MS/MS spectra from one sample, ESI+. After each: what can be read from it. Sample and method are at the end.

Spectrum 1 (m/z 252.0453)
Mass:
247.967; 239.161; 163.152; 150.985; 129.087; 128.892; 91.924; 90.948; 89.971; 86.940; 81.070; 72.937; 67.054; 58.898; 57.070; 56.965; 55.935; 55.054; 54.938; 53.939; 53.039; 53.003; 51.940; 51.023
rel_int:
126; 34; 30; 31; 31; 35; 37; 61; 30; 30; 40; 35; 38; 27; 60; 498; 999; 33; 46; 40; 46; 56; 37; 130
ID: Reads as inorganic or metal-containing ion. Estimated probability 0.80. tR 172 s.

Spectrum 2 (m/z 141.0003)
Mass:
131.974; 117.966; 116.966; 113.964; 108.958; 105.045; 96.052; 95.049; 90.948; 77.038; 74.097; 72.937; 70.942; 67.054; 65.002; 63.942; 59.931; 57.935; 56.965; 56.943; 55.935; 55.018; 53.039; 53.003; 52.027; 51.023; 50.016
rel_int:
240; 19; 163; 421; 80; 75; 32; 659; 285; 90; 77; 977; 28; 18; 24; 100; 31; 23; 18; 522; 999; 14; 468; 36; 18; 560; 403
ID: Ion formula C6H5O2S+; adduct and structure open. Much of the strong signal is not assigned to this ion. tR 174 s.

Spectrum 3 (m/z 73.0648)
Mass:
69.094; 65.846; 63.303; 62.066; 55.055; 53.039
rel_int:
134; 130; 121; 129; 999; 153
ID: Likely formula C4H8O ([M+H]+, ion C4H9O+). Class: Organooxygen compounds. Estimated probability 0.77. tR 174 s.
Possible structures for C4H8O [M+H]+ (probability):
- 2-methylpropanal, CC(C)C=O (0.31)
- Butanone, CCC(C)=O (0.22)
- Isobutylene oxide, CC1(C)CO1 (0.10)
- none of these (0.37)
Assigned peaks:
- 55.055: C4H7+ loss of H2O

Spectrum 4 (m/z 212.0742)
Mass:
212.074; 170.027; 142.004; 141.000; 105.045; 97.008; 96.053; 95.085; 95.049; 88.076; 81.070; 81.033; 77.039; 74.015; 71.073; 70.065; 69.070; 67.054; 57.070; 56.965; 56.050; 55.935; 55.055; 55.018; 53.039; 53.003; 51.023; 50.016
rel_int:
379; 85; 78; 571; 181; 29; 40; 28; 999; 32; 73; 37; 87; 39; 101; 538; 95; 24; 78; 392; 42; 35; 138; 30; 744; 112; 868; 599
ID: Ion formula probably C10H14NO2S+. Estimated probability 0.54. tR 175 s.
Possible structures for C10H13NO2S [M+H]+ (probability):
- 1-(benzenesulfonyl)pyrrolidine, O=S(=O)(c1ccccc1)N1CCCC1 (0.44)
- none of these (0.56)
Assigned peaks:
- 212.074: C10H14NO2S+ (precursor)
- 170.027: C7H8NO2S+ loss of C3H6
- 141.000: C6H5O2S+ loss of C4H9N
- 95.049: C6H7O+
- 81.070: C6H9+
- 77.039: C6H5+
- 70.065: C4H8N+
- 69.070: C5H9+
- 57.070: C4H9+
- 56.050: C3H6N+
- 55.055: C4H7+
- 53.039: C4H5+
- 53.003: C3HO+
- 51.023: C4H3+
- 50.016: C4H2+•

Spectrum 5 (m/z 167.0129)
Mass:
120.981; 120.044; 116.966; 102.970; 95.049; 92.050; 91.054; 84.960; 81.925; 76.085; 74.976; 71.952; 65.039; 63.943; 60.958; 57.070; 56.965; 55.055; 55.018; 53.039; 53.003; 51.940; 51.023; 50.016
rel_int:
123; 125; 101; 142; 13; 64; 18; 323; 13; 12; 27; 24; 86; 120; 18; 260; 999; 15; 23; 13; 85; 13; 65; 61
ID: Reads as inorganic or metal-containing ion. Estimated probability 0.80. tR 175 s.

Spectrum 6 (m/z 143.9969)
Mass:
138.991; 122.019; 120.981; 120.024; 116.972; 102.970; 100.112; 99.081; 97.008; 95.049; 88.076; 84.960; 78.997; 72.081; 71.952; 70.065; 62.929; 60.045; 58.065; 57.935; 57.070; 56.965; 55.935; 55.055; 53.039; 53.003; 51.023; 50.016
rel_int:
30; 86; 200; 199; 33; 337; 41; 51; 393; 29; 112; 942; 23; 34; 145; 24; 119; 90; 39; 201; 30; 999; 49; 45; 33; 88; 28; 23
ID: No confident formula. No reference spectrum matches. tR 175 s.

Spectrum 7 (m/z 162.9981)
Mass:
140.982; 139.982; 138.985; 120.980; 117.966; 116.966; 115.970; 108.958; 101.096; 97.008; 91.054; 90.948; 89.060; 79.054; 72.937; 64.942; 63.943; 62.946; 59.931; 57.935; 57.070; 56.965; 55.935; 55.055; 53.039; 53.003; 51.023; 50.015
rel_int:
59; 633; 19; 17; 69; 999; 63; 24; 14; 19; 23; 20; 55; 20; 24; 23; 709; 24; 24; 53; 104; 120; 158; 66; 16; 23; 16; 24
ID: Reads as inorganic or metal-containing ion. Estimated probability 0.80. tR 176 s.

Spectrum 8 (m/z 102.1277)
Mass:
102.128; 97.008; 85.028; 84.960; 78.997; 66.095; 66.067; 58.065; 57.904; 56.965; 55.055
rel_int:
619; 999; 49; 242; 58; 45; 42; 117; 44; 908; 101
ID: Likely formula C6H15N ([M+H]+, ion C6H16N+). Much of the strong signal is not assigned to this ion. tR 176 s.

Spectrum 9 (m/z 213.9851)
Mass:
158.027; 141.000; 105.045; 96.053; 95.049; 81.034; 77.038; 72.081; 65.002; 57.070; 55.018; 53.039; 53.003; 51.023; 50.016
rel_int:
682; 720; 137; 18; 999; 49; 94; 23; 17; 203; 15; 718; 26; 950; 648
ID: No confident formula. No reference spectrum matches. tR 176 s.

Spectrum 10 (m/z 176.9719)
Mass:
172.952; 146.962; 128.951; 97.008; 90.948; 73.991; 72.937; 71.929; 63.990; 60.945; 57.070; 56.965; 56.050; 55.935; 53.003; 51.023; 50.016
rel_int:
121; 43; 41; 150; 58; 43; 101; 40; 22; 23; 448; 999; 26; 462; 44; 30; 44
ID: Reads as inorganic or metal-containing ion. Estimated probability 0.80. tR 177 s.

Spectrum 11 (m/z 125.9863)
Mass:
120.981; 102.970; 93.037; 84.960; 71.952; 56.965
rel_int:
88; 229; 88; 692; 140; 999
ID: Reads as inorganic or metal-containing ion. Estimated probability 0.80. tR 177 s.

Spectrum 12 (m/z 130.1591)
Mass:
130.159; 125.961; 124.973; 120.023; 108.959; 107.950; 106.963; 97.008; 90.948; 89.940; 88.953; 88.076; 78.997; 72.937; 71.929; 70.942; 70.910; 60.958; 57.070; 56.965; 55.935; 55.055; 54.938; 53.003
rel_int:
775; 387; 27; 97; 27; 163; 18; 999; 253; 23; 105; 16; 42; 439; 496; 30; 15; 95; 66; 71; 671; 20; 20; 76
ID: Ion formula probably C8H20N+. This spectrum alone may not be enough to confirm it. Much of the strong signal is not assigned to this ion. tR 178 s.

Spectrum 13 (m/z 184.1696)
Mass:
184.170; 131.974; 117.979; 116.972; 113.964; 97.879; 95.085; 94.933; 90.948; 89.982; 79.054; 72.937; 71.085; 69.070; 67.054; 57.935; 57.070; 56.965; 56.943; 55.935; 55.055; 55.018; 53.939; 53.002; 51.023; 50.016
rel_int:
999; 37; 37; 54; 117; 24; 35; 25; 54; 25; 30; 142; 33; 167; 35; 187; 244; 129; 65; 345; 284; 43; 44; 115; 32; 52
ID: Ion formula C11H22NO+; adduct and structure open. tR 178 s.

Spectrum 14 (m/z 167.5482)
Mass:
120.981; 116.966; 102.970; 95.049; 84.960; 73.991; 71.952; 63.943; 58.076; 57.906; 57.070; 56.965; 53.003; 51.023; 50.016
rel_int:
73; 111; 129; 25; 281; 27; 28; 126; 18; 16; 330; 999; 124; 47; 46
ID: Reads as inorganic or metal-containing ion. Estimated probability 0.80. tR 178 s.

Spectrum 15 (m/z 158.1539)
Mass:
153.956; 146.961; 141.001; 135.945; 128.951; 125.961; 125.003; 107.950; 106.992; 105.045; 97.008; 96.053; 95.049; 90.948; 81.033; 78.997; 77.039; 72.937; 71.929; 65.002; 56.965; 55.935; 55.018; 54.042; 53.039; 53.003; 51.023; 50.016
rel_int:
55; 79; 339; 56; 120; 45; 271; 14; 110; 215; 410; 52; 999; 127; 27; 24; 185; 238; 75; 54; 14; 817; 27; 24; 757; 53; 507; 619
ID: Ion formula probably C9H20NO+. This spectrum alone may not be enough to confirm it. Much of the strong signal is not assigned to this ion. tR 179 s.

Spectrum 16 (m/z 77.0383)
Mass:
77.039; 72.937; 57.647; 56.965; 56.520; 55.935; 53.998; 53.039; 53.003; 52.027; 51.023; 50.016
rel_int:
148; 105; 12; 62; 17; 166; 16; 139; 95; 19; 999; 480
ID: Tentatively Phenol, Oc1ccccc1 (C6H6O, [M+H-H2O]+). Estimated probability 0.68. tR 180 s.
Possible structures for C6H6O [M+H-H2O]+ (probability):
- Phenol, Oc1ccccc1 (0.68)
- none of these (0.32)
Assigned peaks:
- 77.039: C6H5+ (precursor)
- 51.023: C4H3+ loss of C2H2
- 50.016: C4H2+•

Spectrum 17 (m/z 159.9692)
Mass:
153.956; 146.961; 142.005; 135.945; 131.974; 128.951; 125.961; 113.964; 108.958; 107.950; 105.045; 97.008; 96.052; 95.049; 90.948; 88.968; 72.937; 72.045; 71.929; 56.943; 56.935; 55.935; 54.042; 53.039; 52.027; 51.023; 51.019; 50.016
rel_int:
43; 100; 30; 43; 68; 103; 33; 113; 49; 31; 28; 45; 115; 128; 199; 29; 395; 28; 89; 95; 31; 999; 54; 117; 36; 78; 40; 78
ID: Reads as iron adduct ion (FeC3H6NO3+). Estimated probability 0.97. tR 180 s.

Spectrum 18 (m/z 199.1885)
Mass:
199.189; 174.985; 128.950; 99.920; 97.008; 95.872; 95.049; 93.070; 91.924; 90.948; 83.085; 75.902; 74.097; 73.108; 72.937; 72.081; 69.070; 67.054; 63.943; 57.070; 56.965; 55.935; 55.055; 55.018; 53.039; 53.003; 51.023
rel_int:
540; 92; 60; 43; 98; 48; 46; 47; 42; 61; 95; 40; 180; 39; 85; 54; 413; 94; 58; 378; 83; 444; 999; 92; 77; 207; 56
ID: Fragments with one fitting formula: 74.097 C4H12N+. No confident formula. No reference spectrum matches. tR 180 s.

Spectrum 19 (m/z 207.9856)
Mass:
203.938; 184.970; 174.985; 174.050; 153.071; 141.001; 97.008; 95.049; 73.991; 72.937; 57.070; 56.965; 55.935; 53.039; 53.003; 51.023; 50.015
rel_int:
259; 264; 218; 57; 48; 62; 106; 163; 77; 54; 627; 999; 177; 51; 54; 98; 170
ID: No confident formula. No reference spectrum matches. tR 180 s.

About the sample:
Sample origin: Homo sapiens
MS platform: Q Exactive
Clinical group: first episode psychosis
Material: plasma
Project: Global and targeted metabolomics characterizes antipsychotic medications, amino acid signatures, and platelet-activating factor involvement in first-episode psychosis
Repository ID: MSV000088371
